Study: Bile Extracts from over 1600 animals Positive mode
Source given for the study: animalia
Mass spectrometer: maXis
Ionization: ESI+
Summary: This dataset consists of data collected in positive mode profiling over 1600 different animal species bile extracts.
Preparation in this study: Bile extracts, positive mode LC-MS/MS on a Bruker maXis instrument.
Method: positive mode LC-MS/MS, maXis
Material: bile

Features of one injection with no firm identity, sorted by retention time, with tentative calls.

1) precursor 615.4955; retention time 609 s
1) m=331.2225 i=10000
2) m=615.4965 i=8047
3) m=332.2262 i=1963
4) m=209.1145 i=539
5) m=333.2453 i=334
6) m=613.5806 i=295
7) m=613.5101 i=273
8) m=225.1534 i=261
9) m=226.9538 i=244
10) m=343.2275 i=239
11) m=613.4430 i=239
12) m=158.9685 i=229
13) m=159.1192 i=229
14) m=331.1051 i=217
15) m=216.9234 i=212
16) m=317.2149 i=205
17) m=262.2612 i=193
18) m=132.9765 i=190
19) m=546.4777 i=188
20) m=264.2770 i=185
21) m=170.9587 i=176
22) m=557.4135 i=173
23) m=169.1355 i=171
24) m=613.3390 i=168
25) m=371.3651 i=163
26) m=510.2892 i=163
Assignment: Ion formula probably C37H68NaO5+.
Peaks:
m/z 615.4965 C37H68NaO5+ (precursor)
m/z 331.2225 C19H32NaO3+
m/z 209.1145 C10H18NaO3+

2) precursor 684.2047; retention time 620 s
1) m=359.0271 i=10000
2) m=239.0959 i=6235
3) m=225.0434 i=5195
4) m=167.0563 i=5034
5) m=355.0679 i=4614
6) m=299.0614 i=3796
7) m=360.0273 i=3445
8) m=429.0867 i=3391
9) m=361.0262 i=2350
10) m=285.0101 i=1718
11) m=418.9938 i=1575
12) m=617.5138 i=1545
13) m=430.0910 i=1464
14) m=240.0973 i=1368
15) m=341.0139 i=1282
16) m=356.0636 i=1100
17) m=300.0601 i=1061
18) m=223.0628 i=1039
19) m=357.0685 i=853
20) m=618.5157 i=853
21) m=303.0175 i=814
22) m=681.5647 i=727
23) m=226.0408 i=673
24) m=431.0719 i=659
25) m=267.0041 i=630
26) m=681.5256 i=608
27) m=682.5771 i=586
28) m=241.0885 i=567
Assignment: Likely siloxane background ion.

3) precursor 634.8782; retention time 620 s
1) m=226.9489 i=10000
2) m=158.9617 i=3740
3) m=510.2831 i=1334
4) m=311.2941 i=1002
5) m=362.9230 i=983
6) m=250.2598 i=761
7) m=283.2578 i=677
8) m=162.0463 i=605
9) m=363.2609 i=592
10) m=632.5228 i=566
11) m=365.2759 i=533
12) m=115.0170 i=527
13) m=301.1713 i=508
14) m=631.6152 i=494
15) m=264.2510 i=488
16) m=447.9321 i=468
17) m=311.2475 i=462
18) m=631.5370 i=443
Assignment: Likely inorganic or metal-containing ion.
